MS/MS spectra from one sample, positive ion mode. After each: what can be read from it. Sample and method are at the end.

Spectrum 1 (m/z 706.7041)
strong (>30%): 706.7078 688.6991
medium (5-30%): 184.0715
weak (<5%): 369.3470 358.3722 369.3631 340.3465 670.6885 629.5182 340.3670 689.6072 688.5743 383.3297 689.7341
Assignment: Likely the lipid Cer 46:1;O2 (C46H91NO3, [M+H]+). A better scan would help confirm this. RT = 9.4 min.
Peaks:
- 706.7078 precursor
- 688.6991 C46H90NO2+ loss of H2O

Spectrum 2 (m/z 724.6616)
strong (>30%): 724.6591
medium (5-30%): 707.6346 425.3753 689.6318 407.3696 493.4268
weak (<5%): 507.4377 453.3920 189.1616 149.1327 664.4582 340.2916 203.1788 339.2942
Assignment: Ion formula probably C48H86NO3+. RT = 9.2 min

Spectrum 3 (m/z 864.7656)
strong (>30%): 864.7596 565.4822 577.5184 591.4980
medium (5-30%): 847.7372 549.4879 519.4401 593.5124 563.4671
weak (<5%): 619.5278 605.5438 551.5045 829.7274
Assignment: Ion formula probably C53H102NO7+. RT = 9.5 min.
Peaks:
- 864.7596 precursor
- 847.7372 C53H99O7+ loss of NH3
- 619.5278 C39H71O5+
- 593.5124 C37H69O5+
- 591.4980 C37H67O5+
- 577.5184 C37H69O4+
- 565.4822 C35H65O5+
- 563.4671 C35H63O5+
- 549.4879 C35H65O4+
- 519.4401 C33H59O4+

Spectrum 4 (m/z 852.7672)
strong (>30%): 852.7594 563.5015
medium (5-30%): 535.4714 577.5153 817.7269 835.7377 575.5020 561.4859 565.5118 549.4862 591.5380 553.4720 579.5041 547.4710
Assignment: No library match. Formula: undetermined. Losses from the precursor: NH3 to 835.7377, H2O + NH3 to 817.7269. RT = 9.3 min

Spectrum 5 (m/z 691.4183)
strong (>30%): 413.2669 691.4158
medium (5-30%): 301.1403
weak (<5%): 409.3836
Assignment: Ion formula probably C40H60NaO8+. RT = 9.2 min.
Peaks:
- 691.4158 precursor
- 301.1403 C16H22NaO4+

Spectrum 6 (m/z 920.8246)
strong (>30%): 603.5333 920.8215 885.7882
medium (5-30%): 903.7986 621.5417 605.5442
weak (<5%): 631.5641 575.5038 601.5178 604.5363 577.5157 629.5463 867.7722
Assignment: Ion formula probably C57H110NO7+. RT = 9.6 min.
Peaks:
- 920.8215 precursor
- 903.7986 C57H107O7+ loss of NH3
- 885.7882 C57H105O6+ loss of H2O + NH3
- 631.5641 C41H75O4+
- 603.5333 C39H71O4+
- 575.5038 C37H67O4+

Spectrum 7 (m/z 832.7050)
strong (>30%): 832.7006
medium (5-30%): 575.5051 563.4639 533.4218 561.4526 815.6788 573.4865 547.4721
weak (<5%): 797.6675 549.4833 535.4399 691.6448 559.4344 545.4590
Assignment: Ion formula probably C51H94NO7+. RT = 8.9 min.
Peaks:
- 832.7006 precursor
- 815.6788 C51H91O7+ loss of NH3
- 797.6675 C51H89O6+ loss of H2O + NH3
- 575.5051 C37H67O4+
- 573.4865 C37H65O4+
- 563.4639 C35H63O5+
- 561.4526 C35H61O5+
- 559.4344 C35H59O5+
- 547.4721 C35H63O4+
- 545.4590 C35H61O4+
- 533.4218 C33H57O5+

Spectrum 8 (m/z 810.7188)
strong (>30%): 810.7166 537.4525
medium (5-30%): 577.5190 565.4816 551.5032 523.4720 750.6314 549.4883 184.0718 521.4585
weak (<5%): 793.7059 313.2738 593.5120 627.5270
Assignment: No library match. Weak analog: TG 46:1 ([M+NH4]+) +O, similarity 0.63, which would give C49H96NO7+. Formula: undetermined. RT = 9.1 min

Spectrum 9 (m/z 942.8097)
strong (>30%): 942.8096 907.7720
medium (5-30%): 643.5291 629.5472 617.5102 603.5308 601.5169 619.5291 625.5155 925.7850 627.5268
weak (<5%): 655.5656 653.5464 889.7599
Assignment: Ion C59H108NO7+, likely [M+NH4]+ of C59H104O7; structure open. RT = 9.5 min.
Peaks:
- 942.8096 precursor
- 925.7850 C59H105O7+ loss of NH3
- 907.7720 C59H103O6+ loss of H2O + NH3
- 655.5656 C43H75O4+
- 643.5291 C41H71O5+
- 629.5472 C41H73O4+
- 619.5291 C39H71O5+
- 601.5169 C39H69O4+

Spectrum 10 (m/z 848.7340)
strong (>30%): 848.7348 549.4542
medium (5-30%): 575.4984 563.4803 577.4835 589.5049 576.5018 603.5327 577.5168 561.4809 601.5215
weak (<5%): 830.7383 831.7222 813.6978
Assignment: Ion formula probably C52H98NO7+. RT = 9.1 min.
Peaks:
- 848.7348 precursor
- 813.6978 C52H93O6+ loss of H2O + NH3
- 603.5327 C39H71O4+
- 601.5215 C39H69O4+
- 589.5049 C34H69O7+
- 577.5168 C37H69O4+
- 577.4835 C36H65O5+
- 549.4542 C34H61O5+

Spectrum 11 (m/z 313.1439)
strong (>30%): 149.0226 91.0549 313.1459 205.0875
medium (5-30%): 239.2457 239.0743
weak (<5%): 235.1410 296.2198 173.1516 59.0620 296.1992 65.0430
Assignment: Likely Benzyl butyl phthalate, CCCCOC(=O)c1ccccc1C(=O)OCc1ccccc1 or a close isomer (C19H20O4, [M+H]+). Class: Benzene and substituted derivatives. A better scan would help confirm this. RT = 9.2 min.
Peaks:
- 313.1459 precursor
- 149.0226 C8H5O3+
- 91.0549 C7H7+
Candidates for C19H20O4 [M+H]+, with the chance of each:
- Benzyl butyl phthalate, CCCCOC(=O)c1ccccc1C(=O)OCc1ccccc1 80%
- none of these 20%

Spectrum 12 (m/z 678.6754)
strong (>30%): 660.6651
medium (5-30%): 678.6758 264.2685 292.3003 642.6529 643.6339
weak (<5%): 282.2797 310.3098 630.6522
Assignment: A weak lead: Cer 44:1;O2, C44H87NO3, [M+H]+. RT = 9.3 min.
Peaks:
- 678.6758 precursor
- 660.6651 C44H86NO2+ loss of H2O
- 642.6529 C44H84NO+ loss of 2 H2O
- 292.3003 C20H38N+
- 264.2685 C18H34N+

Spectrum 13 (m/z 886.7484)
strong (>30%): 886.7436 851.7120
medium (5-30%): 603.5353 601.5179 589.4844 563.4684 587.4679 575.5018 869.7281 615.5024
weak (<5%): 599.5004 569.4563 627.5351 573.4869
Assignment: Ion formula probably C55H100NO7+. RT = 9.1 min.
Peaks:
- 886.7436 precursor
- 851.7120 C55H95O6+ loss of H2O + NH3
- 627.5351 C41H71O4+
- 603.5353 C39H71O4+
- 601.5179 C39H69O4+
- 599.5004 C39H67O4+
- 589.4844 C37H65O5+
- 587.4679 C37H63O5+
- 575.5018 C37H67O4+
- 573.4869 C37H65O4+
- 569.4563 C37H61O4+
- 563.4684 C35H63O5+

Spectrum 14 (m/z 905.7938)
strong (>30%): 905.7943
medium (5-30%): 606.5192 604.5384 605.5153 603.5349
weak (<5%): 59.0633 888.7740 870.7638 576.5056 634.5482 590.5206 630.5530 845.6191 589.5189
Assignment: Ion formula probably C55H105N2O7+. This ion alone may not settle the call. RT = 9.5 min.
Peaks:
- 905.7943 precursor
- 605.5153 C38H69O5+
- 603.5349 C39H71O4+
- 589.5189 C38H69O4+

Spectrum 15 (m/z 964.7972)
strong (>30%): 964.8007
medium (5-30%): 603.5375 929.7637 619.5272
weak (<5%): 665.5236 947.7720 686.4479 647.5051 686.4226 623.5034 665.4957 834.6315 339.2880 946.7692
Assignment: Ion formula probably C61H106NO7+. A better scan would help confirm this. RT = 9.5 min.
Peaks:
- 964.8007 precursor
- 947.7720 C61H103O7+ loss of NH3
- 929.7637 C61H101O6+ loss of H2O + NH3
- 665.5236 C39H71NO7+•
- 647.5051 C43H67O4+
- 623.5034 C41H67O4+
- 619.5272 C39H71O5+
- 339.2880 C21H39O3+

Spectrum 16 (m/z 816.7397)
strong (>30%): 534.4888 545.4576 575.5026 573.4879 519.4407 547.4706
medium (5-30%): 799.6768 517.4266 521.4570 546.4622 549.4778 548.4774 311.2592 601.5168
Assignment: Ion formula probably C52H98NO5+. RT = 9.6 min.
Peaks:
- 601.5168 C39H69O4+
- 575.5026 C37H67O4+
- 573.4879 C37H65O4+
- 547.4706 C35H63O4+
- 545.4576 C35H61O4+
- 534.4888 C34H64NO3+
- 521.4570 C33H61O4+
- 519.4407 C33H59O4+
- 517.4266 C33H57O4+
- 311.2592 C19H35O3+

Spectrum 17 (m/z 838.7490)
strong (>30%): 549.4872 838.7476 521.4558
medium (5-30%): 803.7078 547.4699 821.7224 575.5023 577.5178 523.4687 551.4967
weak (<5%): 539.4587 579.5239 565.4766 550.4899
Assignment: Ion C51H100NO7+, likely [M+NH4]+ of C51H96O7; structure open. RT = 9.1 min.
Peaks:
- 838.7476 precursor
- 821.7224 C51H97O7+ loss of NH3
- 803.7078 C51H95O6+ loss of H2O + NH3
- 577.5178 C37H69O4+
- 549.4872 C35H65O4+
- 521.4558 C33H61O4+

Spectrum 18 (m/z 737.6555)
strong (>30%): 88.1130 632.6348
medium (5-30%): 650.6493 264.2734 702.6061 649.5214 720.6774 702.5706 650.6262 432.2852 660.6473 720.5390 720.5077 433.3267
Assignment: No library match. Formula candidates: C48H85N2O3+ (score 0.15, explains 57%). Small ions: 88.1130 C5H14N+. RT = 8.9 min

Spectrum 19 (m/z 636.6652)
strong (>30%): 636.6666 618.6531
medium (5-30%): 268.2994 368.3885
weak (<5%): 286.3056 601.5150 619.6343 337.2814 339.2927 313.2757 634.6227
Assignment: [M+H]+ of C42H85NO2; a weak lead is N-[(2S,3R)-3-hydroxyoctadecan-2-yl]tetracosanamide, CCCCCCCCCCCCCCCCCCCCCCCC(=O)NC(C)C(O)CCCCCCCCCCCCCCC or something close to it. RT = 9.3 min.
Peaks:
- 636.6666 precursor
- 618.6531 C42H84NO+ loss of H2O
- 368.3885 C24H50NO+
- 268.2994 C18H38N+
Candidates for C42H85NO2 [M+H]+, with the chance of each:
- N-[(2S,3R)-3-hydroxyoctadecan-2-yl]tetracosanamide, CCCCCCCCCCCCCCCCCCCCCCCC(=O)NC(C)C(O)CCCCCCCCCCCCCCC 53%
- N-(1-hydroxyoctadecan-2-yl)tetracosanamide, CCCCCCCCCCCCCCCCCCCCCCCC(=O)NC(CO)CCCCCCCCCCCCCCCC 5%
- none of these 42%

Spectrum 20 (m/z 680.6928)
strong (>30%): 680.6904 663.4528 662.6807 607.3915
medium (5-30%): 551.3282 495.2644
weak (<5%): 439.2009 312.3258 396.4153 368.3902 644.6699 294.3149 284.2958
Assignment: The ion is C44H90NO3+. RT = 9.4 min

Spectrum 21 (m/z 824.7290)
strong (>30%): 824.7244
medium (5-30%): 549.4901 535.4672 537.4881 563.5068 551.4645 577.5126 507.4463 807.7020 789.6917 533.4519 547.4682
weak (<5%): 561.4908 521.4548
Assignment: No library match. Formula: undetermined. Losses from the precursor: NH3 to 807.7020, H2O + NH3 to 789.6917. RT = 9.0 min

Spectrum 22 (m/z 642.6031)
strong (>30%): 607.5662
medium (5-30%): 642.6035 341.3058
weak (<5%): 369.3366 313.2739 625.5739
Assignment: Ion formula probably C39H80NO5+. RT = 8.9 min.
Peaks:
- 642.6035 precursor
- 607.5662 C39H75O4+ loss of H2O + NH3
- 369.3366 C23H45O3+
- 341.3058 C21H41O3+
- 313.2739 C19H37O3+

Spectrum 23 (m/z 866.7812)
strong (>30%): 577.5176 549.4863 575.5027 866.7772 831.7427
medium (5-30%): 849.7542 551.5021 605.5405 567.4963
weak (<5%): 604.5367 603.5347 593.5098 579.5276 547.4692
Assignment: Ion C53H104NO7+, likely [M+NH4]+ of C53H100O7; structure open. RT = 9.4 min.
Peaks:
- 866.7772 precursor
- 849.7542 C53H101O7+ loss of NH3
- 831.7427 C53H99O6+ loss of H2O + NH3
- 577.5176 C37H69O4+
- 567.4963 C35H67O5+
- 551.5021 C35H67O4+
- 549.4863 C35H65O4+

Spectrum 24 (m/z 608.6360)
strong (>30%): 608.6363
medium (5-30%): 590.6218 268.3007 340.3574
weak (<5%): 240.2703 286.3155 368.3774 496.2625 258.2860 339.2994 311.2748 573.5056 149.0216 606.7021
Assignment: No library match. Formula candidates: C40H82NO2+ (score 0.93, explains 50%). The first would be C40H81NO2 as [M+H]+. If C40H82NO2+: assigned ions: 590.6218 C40H80NO+, 340.3574 C22H46NO+, 268.3007 C18H38N+. RT = 9.0 min

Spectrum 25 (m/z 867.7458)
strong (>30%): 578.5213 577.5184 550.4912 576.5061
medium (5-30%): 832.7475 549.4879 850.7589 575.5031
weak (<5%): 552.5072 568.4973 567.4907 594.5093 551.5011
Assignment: Ion formula probably C56H99O6+. RT = 9.4 min

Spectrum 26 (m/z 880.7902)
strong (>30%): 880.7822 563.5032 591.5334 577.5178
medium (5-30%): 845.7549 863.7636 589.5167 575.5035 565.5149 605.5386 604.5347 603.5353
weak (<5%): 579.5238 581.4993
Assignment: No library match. Formula: undetermined. Losses from the precursor: NH3 to 863.7636, H2O + NH3 to 845.7549. RT = 9.5 min

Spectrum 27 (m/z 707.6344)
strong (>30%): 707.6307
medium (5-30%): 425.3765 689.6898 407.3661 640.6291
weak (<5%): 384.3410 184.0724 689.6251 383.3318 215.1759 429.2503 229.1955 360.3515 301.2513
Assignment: Ion formula probably C48H83O3+. RT = 9.2 min.
Peaks:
- 707.6307 precursor
- 689.6251 C48H81O2+ loss of H2O
- 425.3765 C30H49O+
- 407.3661 C30H47+
- 383.3318 C27H43O+
- 301.2513 C21H33O+
- 229.1955 C17H25+

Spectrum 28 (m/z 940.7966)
strong (>30%): 940.7888
medium (5-30%): 641.5128 603.5317 923.7626 617.5093 905.7554
weak (<5%): 627.5323 577.5180 629.5485 615.4996 601.5140 591.5002 623.4958 625.5158
Assignment: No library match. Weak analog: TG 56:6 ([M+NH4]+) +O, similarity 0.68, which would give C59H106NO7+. Formula: undetermined. RT = 9.6 min

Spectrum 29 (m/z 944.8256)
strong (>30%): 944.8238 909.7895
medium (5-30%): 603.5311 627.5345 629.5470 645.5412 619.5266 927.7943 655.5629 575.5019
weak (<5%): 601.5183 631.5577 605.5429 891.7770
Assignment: Ion C59H110NO7+, likely [M+NH4]+ of C59H106O7; structure open. Class: Glycerolipids. RT = 9.6 min.
Peaks:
- 944.8238 precursor
- 909.7895 C59H105O6+ loss of H2O + NH3
- 891.7770 C59H103O5+ loss of 2 H2O + NH3
- 655.5629 C43H75O4+
- 629.5470 C41H73O4+
- 627.5345 C41H71O4+
- 619.5266 C39H71O5+
- 601.5183 C39H69O4+
- 575.5019 C37H67O4+

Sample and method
Organism: Homo sapiens
Method: positive mode QTOF
Strain: HuH-7_Lok
Dose: 200 uM
Genotype: empty vector
Treatment: BSA-oleic acid
Time: 24 hours
Medium: delipidated serum DMEM
Material: cells
Project: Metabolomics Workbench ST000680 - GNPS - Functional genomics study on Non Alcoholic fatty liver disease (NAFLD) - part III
